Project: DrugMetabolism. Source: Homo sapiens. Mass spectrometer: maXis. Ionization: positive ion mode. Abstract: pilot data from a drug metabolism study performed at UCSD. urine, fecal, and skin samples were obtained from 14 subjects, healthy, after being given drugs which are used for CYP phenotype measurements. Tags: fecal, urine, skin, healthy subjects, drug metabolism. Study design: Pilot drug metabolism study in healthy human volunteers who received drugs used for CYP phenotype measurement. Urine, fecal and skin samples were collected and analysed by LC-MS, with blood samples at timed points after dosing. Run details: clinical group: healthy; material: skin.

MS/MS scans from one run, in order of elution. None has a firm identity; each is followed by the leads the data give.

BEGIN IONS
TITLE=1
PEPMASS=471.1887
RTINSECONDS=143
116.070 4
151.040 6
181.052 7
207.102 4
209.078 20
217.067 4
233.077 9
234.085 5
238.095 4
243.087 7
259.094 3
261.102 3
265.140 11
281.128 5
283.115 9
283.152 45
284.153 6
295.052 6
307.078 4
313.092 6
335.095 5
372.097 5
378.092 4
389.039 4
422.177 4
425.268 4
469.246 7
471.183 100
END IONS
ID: By mass alone: 116.070 C5H10NO2+.

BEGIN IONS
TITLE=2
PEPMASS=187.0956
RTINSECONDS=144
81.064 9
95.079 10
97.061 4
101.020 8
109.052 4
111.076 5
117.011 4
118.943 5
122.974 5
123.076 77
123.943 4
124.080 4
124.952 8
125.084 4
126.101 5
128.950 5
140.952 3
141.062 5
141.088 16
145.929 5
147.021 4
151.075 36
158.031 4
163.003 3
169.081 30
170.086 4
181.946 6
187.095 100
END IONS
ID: Ion formula C9H15O4+; adduct and structure open. A better scan would help confirm this.

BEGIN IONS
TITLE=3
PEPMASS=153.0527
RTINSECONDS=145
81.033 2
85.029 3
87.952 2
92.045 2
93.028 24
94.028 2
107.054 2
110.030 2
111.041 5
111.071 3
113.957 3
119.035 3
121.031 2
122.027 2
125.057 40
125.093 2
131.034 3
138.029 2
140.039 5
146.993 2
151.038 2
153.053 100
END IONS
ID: Tentative composition C8H9O3+. A better scan would help confirm this.
